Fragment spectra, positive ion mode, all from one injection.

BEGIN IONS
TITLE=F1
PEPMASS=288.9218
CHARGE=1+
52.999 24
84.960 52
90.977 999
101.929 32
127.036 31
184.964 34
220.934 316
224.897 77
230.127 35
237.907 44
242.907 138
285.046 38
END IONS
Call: Likely inorganic or metal-containing ion. This scan alone may not settle the call. It comes off at 5.6 min.

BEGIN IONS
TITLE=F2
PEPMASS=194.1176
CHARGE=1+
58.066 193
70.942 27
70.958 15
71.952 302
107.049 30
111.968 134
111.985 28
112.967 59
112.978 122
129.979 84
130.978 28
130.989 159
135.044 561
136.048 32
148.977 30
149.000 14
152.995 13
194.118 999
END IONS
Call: Ion C11H16NO2+, likely [M]+ of C11H16NO2; structure open. It comes off at 5.6 min.

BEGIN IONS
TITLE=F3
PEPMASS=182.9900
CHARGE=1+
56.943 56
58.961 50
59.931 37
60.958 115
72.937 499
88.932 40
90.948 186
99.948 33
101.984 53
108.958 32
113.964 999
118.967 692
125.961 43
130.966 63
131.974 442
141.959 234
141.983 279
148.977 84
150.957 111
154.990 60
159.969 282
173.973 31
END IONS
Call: Likely inorganic or metal-containing ion. It comes off at 5.7 min.

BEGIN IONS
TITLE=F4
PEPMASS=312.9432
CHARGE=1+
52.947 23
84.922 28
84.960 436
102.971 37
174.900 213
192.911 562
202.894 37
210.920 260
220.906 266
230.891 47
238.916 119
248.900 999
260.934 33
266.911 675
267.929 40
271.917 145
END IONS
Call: Likely inorganic or metal-containing ion. It comes off at 5.7 min.

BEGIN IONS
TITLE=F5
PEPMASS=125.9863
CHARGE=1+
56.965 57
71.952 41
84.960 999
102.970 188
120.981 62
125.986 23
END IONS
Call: Likely calcium adduct ion: CaC3H4NO2+. It comes off at 5.7 min.

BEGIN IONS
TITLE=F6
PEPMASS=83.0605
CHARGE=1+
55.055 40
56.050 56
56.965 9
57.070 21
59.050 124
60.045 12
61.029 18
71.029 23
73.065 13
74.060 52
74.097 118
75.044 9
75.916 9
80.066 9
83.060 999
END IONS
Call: Ion formula probably C4H7N2+. It comes off at 5.7 min.

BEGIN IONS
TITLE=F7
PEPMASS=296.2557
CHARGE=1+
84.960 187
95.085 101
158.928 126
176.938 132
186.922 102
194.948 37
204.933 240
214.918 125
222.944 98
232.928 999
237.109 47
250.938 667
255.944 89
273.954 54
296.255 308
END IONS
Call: Likely inorganic or metal-containing ion. It comes off at 5.8 min.

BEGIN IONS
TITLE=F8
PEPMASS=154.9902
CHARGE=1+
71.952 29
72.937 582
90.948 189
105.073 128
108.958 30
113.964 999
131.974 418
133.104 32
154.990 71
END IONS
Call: Likely inorganic or metal-containing ion. It comes off at 5.8 min.

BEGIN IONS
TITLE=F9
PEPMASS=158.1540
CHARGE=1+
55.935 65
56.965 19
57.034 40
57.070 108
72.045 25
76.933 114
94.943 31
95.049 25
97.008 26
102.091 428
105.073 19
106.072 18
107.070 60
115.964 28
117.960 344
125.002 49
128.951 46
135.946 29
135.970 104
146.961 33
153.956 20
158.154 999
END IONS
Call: Ion C9H20NO+, likely [M+H]+ of C9H19NO; structure open. It comes off at 5.8 min.

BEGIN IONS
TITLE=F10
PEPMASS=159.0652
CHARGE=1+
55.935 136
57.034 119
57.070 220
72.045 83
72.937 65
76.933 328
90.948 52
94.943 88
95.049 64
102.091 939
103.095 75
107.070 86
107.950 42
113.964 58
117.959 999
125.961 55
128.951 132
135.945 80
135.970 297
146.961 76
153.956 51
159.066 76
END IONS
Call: Ion formula probably C7H11O4+. This scan alone may not settle the call. It comes off at 5.8 min.

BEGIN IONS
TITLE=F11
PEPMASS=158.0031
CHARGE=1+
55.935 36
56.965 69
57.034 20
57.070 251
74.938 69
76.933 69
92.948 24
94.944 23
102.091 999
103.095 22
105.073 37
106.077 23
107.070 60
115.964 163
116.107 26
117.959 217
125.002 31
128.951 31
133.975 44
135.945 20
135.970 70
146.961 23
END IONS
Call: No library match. No confident formula. It comes off at 5.8 min.

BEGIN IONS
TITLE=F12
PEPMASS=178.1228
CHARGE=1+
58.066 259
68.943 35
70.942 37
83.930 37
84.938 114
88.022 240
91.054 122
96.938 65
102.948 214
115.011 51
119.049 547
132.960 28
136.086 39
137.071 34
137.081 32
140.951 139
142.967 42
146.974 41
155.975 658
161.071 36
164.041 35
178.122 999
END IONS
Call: Ion formula probably C11H16NO+. The call may need more than this one scan. It comes off at 5.8 min.

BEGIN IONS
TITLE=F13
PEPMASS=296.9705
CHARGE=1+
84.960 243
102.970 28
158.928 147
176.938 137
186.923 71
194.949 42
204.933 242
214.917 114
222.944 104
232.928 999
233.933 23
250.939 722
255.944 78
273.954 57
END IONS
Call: Likely inorganic or metal-containing ion. It comes off at 5.8 min.

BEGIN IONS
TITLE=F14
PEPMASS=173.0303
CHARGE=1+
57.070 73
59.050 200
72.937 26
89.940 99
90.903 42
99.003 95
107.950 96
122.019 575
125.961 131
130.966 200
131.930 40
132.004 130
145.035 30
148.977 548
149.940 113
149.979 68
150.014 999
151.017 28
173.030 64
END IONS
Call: Likely inorganic or metal-containing ion. It comes off at 5.8 min.

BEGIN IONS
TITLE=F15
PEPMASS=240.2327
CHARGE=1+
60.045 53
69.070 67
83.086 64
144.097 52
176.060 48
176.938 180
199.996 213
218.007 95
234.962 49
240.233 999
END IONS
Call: Ion C15H30NO+, likely [M+H]+ of C15H29NO; structure open. It comes off at 5.8 min.

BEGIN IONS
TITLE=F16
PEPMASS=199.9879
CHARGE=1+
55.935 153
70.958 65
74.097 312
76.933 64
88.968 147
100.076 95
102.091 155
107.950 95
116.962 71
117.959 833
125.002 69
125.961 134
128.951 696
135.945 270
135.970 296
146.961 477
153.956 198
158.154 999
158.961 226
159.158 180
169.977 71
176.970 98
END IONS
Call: Likely inorganic or metal-containing ion. It comes off at 5.9 min.

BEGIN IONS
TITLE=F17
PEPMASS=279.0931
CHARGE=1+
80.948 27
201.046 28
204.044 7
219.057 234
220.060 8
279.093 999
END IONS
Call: Ion formula probably C18H16OP+. It comes off at 5.9 min.

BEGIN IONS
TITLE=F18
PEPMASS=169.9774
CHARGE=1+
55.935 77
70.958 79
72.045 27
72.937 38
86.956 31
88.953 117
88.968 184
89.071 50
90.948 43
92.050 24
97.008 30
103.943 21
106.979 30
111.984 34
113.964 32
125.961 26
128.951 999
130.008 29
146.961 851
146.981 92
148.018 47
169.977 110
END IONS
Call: Likely inorganic or metal-containing ion. It comes off at 5.9 min.

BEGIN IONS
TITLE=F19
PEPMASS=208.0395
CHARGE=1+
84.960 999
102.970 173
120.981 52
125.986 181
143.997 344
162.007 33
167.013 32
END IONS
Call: Likely calcium adduct ion: CaC7H10N3O2+. It comes off at 5.9 min.

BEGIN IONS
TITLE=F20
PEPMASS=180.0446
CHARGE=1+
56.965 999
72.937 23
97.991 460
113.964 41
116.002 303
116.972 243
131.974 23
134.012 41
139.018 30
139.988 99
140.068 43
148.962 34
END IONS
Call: Likely calcium adduct ion: CaC6H10N3O+. It comes off at 5.9 min.

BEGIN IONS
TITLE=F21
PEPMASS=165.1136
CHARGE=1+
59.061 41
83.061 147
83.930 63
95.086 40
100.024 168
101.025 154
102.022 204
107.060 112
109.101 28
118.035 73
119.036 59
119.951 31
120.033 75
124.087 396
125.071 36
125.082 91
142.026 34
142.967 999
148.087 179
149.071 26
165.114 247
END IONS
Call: The ion is C8H13N4+. Much of the strong signal is not assigned to this ion. It comes off at 5.9 min.

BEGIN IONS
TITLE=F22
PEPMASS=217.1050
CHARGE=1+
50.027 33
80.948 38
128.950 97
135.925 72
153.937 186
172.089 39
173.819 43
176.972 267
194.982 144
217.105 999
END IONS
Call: Likely inorganic or metal-containing ion. It comes off at 6.0 min.

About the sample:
Source given for the study: food fermentation metagenome
Instrument: Q Exactive
Preparation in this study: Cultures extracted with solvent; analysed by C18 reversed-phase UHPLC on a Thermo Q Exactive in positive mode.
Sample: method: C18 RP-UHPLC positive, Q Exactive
Dataset: cheese cultures - Jan 2018
MassIVE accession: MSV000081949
